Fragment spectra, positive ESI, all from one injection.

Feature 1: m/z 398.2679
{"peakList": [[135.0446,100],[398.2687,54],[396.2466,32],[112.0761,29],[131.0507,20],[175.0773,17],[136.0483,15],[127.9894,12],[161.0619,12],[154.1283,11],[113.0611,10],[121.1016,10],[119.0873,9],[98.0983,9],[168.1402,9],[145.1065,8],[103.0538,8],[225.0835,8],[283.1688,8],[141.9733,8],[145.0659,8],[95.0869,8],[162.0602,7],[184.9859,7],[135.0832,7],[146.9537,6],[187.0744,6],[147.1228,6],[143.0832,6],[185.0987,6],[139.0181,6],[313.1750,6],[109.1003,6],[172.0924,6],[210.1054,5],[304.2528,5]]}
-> Likely formula C25H35NO3 ([M+H]+, ion C25H36NO3+). Likely class: Benzodioxoles. Retention time: 700 s.
Structure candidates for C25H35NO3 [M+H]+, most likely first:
- O=C(C=CCCCCCCCCC=Cc1ccc2c(c1)OCO2)N1CCCCC1, p=14%
- not listed, p=86%
Peaks:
- 95.0869: C7H11+
- 103.0538: C8H7+
- 109.1003: C8H13+
- 112.0761: C6H10NO+
- 113.0611: C6H9O2+
- 121.1016: C9H13+
- 131.0507: C9H7O+
- 135.0446: C8H7O2+
- 145.0659: C10H9O+
- 187.0744: C12H11O2+
- 283.1688: C19H23O2+ loss of C6H13NO
- 398.2687: C25H36NO3+ (precursor)

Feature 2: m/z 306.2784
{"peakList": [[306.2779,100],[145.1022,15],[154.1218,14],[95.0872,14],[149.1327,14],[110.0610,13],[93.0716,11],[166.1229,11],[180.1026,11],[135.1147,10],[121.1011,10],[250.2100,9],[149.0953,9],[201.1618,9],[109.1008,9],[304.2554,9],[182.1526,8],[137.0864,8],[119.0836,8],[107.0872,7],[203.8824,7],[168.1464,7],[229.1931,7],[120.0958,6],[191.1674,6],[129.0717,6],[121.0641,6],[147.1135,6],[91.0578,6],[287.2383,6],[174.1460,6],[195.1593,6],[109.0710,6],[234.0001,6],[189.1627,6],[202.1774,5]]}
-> Ion formula probably C20H36NO+. Retention time: 701 s.

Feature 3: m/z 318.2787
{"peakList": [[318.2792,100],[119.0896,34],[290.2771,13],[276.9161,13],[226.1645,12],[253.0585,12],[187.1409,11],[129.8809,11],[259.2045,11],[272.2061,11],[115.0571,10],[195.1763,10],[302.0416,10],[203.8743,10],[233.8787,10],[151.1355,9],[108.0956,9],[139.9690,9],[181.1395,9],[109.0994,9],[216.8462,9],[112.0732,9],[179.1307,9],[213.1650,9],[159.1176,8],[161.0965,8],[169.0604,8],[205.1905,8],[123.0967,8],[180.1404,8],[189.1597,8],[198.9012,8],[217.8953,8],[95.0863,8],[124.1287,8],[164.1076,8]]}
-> Ion formula probably C21H36NO+. Retention time: 734 s.

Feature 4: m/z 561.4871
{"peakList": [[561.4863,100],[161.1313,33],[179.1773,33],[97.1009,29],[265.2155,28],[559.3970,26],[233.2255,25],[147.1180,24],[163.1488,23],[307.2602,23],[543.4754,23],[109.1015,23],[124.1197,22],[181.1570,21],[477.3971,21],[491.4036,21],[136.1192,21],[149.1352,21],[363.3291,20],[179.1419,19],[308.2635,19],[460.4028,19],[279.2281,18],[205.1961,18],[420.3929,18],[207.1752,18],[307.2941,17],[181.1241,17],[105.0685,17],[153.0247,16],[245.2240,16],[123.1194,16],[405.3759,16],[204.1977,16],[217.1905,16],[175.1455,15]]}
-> Ion formula probably C36H65O4+. Retention time: 724 s.

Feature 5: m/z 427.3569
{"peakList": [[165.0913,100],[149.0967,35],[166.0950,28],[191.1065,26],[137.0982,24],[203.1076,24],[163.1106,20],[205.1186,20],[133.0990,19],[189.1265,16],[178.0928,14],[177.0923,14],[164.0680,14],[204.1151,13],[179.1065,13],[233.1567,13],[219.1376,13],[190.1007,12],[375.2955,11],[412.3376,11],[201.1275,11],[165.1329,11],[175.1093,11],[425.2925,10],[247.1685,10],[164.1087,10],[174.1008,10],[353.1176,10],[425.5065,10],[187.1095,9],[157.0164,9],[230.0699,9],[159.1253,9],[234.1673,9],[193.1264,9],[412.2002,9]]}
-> Ion formula probably C29H47O2+. Retention time: 730 s.
Structure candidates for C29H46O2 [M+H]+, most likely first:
- CC(C)=CCCC(C)=CCCC(C)CCCC1(C)CCc2c(C)c(O)c(C)c(C)c2O1, p=47%
- not listed, p=53%
Peaks:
- 149.0967: C10H13O+
- 165.0913: C10H13O2+
- 177.0923: C11H13O2+
- 179.1065: C11H15O2+
- 189.1265: C13H17O+
- 190.1007: C12H14O2+•
- 191.1065: C12H15O2+
- 201.1275: C14H17O+
- 203.1076: C13H15O2+
- 204.1151: C13H16O2+•
- 219.1376: C14H19O2+
- 247.1685: C16H23O2+ loss of C13H24
- 412.3376: C28H44O2+•

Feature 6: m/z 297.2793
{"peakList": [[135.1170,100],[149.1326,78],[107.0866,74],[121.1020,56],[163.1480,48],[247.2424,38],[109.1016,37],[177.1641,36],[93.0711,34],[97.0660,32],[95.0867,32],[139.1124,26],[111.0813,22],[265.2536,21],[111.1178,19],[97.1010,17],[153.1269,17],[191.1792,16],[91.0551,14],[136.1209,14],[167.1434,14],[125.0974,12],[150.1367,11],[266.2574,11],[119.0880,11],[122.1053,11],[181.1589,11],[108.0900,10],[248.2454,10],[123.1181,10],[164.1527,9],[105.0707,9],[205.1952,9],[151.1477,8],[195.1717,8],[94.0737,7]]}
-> Tentatively the lipid FA 18:1 methyl ester (C19H36O2, [M+H]+). Retention time: 719 s.
Peaks:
- 91.0551: C7H7+
- 93.0711: C7H9+
- 95.0867: C7H11+
- 97.0660: C6H9O+
- 97.1010: C7H13+
- 105.0707: C8H9+ loss of C11H28O2
- 107.0866: C8H11+ loss of C11H26O2
- 109.1016: C8H13+ loss of C11H24O2
- 111.0813: C7H11O+ loss of C12H26O
- 111.1178: C8H15+ loss of C11H22O2
- 121.1020: C9H13+ loss of C10H24O2
- 123.1181: C9H15+ loss of C10H22O2
- 125.0974: C8H13O+ loss of C11H24O
- 135.1170: C10H15+ loss of C9H22O2
- 139.1124: C9H15O+ loss of C10H22O
- 149.1326: C11H17+ loss of C8H20O2
- 151.1477: C11H19+ loss of C8H18O2
- 153.1269: C10H17O+ loss of C9H20O
- 163.1480: C12H19+ loss of C7H18O2
- 167.1434: C11H19O+ loss of C8H18O
- 181.1589: C12H21O+ loss of C7H16O
- 247.2424: C18H31+ loss of CH6O2
- 265.2536: C18H33O+ loss of CH4O

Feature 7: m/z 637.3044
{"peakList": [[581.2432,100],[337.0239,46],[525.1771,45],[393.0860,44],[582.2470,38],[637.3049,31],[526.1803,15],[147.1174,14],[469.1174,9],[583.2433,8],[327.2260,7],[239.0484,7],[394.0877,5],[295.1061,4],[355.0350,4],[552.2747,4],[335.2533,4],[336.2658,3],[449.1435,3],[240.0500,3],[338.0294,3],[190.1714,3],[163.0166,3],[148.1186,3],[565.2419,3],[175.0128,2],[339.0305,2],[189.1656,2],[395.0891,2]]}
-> Ion formula probably C33H51O8P2+. Retention time: 737 s.
Peaks:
- 147.1174: C11H15+
- 295.1061: C8H25O7P2+
- 337.0239: C11H15O8P2+
- 393.0860: C15H23O8P2+
- 469.1174: C21H27O8P2+ loss of C12H24
- 581.2432: C29H43O8P2+ loss of C4H8
- 637.3049: C33H51O8P2+ (precursor)

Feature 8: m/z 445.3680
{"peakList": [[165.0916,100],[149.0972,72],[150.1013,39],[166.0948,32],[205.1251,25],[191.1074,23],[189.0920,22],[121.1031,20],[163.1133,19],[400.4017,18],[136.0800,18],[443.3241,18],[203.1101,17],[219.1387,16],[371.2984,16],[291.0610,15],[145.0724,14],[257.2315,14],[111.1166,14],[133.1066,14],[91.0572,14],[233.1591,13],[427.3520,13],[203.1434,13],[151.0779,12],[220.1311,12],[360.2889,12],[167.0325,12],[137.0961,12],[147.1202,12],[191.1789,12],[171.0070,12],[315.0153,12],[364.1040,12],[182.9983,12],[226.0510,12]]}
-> Ion formula probably C29H49O3+. Much of the strong signal is not assigned to this ion. Retention time: 732 s.

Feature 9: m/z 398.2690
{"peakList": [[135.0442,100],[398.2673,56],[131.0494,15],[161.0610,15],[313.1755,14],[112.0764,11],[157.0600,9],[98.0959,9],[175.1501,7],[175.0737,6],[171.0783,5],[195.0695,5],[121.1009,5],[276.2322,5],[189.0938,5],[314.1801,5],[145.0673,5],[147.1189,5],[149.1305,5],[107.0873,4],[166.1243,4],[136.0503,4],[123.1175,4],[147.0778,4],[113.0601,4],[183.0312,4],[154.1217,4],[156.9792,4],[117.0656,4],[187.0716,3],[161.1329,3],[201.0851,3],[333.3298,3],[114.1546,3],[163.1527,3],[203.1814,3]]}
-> Likely formula C25H35NO3 ([M+H]+, ion C25H36NO3+). Likely class: Benzodioxoles. Retention time: 706 s.
Structure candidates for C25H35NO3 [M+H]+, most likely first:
- O=C(C=CCCCCCCCCC=Cc1ccc2c(c1)OCO2)N1CCCCC1, p=30%
- O=C(CCC=CCCCCCCC=Cc1ccc2c(c1)OCO2)N1CCCCC1 (in silico), p=11%
- not listed, p=59%
Peaks:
- 98.0959: C6H12N+
- 112.0764: C6H10NO+
- 121.1009: C9H13+
- 123.1175: C9H15+
- 131.0494: C9H7O+
- 135.0442: C8H7O2+
- 161.0610: C10H9O2+
- 166.1243: C10H16NO+
- 276.2322: C18H30NO+ loss of C7H6O2
- 398.2673: C25H36NO3+ (precursor)

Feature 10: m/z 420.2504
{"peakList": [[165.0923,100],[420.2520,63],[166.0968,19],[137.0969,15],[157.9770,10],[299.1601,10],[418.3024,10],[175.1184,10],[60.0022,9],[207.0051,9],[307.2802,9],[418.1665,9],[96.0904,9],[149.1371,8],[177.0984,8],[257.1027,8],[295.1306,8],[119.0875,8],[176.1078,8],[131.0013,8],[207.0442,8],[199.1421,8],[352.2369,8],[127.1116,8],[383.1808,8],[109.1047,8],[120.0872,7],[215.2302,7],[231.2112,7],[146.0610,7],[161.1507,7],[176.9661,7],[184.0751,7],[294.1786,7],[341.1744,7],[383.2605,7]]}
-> Likely formula C25H35NO3 ([M+Na]+, ion C25H35NNaO3+). Another ion of the same compound would help confirm this. Retention time: 706 s.
Peaks:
- 127.1116: C8H15O+
- 137.0969: C9H13O+
- 146.0610: C9H8NO+
- 165.0923: C10H13O2+
- 176.1078: C11H14NO+
- 231.2112: C17H27+ loss of C8H8NNaO3
- 295.1306: C17H20NaO3+ loss of C8H15N
- 383.2605: C25H35O3+ loss of NNa
- 420.2520: C25H35NNaO3+ (precursor)

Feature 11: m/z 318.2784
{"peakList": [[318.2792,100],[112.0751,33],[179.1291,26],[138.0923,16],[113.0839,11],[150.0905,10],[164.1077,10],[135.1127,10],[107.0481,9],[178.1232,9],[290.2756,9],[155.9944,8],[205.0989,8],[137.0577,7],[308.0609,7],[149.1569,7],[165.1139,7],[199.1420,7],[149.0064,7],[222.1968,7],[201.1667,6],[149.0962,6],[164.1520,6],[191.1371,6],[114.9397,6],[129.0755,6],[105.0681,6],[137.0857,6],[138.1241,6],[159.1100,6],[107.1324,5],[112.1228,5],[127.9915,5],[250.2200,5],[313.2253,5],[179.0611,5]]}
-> Ion formula probably C21H36NO+. Retention time: 745 s.

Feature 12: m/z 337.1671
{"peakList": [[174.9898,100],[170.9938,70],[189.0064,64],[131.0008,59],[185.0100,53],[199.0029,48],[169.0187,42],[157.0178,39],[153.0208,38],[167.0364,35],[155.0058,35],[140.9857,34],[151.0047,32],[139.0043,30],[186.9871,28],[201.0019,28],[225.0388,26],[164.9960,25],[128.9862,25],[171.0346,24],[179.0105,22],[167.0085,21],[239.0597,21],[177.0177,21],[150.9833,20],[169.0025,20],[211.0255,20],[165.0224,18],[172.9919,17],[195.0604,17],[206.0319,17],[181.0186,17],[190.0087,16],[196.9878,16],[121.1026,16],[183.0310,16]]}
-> Reads as metal adduct ion. This scan alone may not settle the call. Retention time: 711 s.

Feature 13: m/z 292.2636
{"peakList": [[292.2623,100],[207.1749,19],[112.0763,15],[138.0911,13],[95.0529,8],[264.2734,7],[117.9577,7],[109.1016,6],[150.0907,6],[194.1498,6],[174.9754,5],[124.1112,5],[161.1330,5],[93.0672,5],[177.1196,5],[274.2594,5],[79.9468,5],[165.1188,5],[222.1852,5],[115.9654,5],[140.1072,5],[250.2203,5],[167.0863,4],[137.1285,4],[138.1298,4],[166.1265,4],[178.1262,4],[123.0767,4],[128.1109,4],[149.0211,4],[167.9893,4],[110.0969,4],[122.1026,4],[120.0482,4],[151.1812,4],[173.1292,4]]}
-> Ion formula probably C19H34NO+. Retention time: 718 s.

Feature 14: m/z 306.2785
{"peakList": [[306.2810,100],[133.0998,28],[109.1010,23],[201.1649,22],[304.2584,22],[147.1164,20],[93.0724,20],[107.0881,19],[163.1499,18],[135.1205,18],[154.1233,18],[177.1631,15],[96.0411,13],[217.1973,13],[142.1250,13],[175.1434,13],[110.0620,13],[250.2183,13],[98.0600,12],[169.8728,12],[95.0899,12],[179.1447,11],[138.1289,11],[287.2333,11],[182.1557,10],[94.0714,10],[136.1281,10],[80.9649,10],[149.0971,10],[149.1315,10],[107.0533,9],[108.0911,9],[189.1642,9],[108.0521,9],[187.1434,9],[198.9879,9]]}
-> Ion formula probably C20H36NO+. Retention time: 701 s.

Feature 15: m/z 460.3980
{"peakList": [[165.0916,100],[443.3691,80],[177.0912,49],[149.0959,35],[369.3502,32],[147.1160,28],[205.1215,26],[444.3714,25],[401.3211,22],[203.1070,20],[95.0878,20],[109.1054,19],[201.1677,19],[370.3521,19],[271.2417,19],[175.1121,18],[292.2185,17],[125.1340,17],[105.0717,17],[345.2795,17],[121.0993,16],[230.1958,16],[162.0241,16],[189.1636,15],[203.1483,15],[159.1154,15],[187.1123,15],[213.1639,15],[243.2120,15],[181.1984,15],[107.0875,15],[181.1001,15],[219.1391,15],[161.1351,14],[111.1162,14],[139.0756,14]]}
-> By mass alone: 125.1340 C9H17+, 111.1162 C8H15+. No confident formula. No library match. Retention time: 733 s.

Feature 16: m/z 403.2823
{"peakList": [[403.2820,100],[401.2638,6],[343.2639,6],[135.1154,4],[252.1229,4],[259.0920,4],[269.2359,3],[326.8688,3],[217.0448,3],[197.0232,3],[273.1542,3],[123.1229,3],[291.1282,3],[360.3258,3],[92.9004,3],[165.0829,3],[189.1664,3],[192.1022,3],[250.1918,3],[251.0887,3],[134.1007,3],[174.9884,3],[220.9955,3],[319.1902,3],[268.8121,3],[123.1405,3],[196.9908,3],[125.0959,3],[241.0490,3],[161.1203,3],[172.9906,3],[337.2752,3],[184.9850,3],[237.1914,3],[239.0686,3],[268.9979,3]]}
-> Ion formula probably C25H39O4+. This scan alone may not settle the call. Retention time: 716 s.

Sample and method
Source: Homo sapiens
MS platform: maXis
Study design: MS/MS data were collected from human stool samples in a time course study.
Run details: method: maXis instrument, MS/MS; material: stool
Data set: Human Stool Study from Human Stool
Tags: Human, Time Course, Stool
